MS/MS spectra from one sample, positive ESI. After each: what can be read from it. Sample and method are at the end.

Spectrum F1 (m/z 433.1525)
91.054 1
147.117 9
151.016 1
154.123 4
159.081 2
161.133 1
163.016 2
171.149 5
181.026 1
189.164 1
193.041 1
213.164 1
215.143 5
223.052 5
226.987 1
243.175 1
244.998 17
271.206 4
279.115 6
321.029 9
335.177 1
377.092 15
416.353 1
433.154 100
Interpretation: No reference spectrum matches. No formula scored well. Precursor loses C4H8 to 377.092. Fragments with one fitting formula: 171.149 C9H19N2O+, 161.133 C12H17+, 154.123 C9H16NO+, 147.117 C11H15+. Retention time: 1228 s.

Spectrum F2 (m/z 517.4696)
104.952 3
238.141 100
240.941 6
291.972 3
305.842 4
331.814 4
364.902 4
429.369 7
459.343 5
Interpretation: Tentative composition C31H62N2NaO2+. This ion alone may not settle the call. Retention time: 1201 s.

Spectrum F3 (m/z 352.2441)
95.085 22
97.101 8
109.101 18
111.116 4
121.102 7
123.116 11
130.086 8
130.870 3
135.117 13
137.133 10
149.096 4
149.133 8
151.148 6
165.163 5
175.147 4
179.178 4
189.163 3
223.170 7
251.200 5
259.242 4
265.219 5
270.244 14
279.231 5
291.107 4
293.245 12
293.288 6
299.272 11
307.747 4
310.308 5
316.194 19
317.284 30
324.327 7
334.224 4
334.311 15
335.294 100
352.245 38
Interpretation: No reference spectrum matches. No formula scored well. Fragments with one fitting formula: 165.163 C12H21+, 151.148 C11H19+, 149.133 C11H17+, 137.133 C10H17+, 135.117 C10H15+, 130.086 C6H12NO2+, 123.116 C9H15+, 121.102 C9H13+, 109.101 C8H13+, 97.101 C7H13+, 95.085 C7H11+. Retention time: 1151 s.

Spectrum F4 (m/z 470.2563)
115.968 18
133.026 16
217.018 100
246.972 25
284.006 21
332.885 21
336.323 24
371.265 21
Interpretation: [M+Na]+ of C19H37N5O7; best candidate, uncertain: Sisomicin, CNC1C(O)C(OC2C(N)CC(N)C(OC3OC(CN)=CCC3N)C2O)OCC1(C)O. (p = 0.56). Retention time: 1184 s.
Fragment ions: 133.026 C6H6NaO2+; 371.265 C18H35N4O4+ (loss of CH2NNaO3)

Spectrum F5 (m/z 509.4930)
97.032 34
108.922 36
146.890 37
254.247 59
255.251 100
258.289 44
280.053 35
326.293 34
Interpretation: Tentative composition C32H63N2O2+. What was isolated is the M+2 isotope of that ion. Retention time: 1174 s.

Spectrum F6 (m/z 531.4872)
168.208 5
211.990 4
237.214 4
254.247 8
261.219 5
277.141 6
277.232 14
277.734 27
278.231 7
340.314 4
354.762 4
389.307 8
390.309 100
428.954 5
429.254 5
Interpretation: Tentative composition C34H63N2O2+. A better scan would help confirm this. Much of the strong signal is not assigned to this ion. Retention time: 1172 s.

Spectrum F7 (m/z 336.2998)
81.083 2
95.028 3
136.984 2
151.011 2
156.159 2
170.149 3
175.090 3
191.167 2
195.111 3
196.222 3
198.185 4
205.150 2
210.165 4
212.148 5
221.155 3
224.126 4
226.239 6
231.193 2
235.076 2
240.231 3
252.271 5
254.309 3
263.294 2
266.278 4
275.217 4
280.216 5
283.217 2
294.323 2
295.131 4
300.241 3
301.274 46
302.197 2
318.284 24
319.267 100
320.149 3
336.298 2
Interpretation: Tentative composition C20H38N3O+. A better scan would help confirm this. Much of the strong signal is not assigned to this ion. Retention time: 1159 s.

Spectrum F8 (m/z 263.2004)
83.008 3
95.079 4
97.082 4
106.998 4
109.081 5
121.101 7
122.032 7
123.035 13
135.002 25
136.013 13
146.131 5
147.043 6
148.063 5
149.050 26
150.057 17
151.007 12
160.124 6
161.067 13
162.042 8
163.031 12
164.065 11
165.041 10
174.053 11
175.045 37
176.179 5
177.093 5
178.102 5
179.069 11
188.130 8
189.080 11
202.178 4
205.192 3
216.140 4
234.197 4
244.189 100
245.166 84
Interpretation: Tentative composition C17H27O2+. A better scan would help confirm this. Much of the strong signal is not assigned to this ion. Retention time: 1147 s.

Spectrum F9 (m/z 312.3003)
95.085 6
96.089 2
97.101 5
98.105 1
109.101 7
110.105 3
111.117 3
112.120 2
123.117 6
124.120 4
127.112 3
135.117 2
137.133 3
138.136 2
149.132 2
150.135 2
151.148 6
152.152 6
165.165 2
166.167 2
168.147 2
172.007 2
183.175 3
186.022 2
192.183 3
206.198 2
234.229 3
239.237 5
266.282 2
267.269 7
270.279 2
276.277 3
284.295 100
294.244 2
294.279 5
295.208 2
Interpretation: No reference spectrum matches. Formula candidates: C18H38N3O+ (score 0.43, explains 72%). Fragments with one fitting formula: 151.148 C11H19+, 123.117 C9H15+, 109.101 C8H13+, 97.101 C7H13+, 95.085 C7H11+. Retention time: 1192 s.

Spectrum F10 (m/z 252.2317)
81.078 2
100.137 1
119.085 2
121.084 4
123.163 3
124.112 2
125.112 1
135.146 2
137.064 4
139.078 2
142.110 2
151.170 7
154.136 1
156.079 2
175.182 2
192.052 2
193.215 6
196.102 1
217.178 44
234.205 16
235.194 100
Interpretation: The ion is C16H30NO+. A better scan would help confirm this. Retention time: 1192 s.

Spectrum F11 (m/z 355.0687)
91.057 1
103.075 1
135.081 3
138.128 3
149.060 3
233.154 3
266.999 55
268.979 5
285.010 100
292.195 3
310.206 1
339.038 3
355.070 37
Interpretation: Likely siloxane background ion. (p = 0.95). Retention time: 1223 s.

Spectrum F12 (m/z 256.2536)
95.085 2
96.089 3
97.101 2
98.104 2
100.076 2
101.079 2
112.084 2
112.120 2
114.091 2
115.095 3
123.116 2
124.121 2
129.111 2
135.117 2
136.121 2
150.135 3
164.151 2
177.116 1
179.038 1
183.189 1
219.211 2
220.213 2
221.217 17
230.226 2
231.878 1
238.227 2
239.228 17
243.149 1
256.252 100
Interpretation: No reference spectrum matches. No formula scored well. Precursor loses NH3 to 239.228, H2O + NH3 to 221.217. Retention time: 1175 s.

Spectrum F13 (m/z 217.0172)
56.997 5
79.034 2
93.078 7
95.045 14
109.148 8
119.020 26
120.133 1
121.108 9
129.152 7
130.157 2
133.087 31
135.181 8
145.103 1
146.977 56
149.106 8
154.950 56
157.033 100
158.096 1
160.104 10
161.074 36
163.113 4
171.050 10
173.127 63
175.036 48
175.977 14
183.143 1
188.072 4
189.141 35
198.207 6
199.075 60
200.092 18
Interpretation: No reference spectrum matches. No formula scored well. Fragments with one fitting formula: 56.997 C2HO2+. Retention time: 1179 s.

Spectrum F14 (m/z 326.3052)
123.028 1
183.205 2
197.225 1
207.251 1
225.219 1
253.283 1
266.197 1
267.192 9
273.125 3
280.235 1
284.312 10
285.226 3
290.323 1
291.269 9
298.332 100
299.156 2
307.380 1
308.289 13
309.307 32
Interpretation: The ion is C20H40NO2+. A better scan would help confirm this. Much of the strong signal is not assigned to this ion. Retention time: 1144 s.

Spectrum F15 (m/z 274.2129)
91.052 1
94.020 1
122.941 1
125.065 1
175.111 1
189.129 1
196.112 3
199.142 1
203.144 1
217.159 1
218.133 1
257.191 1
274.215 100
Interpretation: Tentative composition C16H29NNaO+. This ion alone may not settle the call. Retention time: 1137 s.

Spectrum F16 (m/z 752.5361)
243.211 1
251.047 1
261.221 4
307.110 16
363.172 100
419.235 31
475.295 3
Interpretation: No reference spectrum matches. Formula candidates: C46H75NO5P+ (score 0.13, explains 100%). Retention time: 1167 s.

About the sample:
Sample origin: Homo sapiens
Acquired on: LTQ Orbitrap Velos
Preparation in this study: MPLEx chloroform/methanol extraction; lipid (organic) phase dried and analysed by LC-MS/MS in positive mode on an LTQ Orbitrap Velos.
Material: Calu-3 2B4 cells
Time: 18 hours
Treatment: MERS-CoV delta4b mutant infection
Method: lipidomics, positive mode
Title: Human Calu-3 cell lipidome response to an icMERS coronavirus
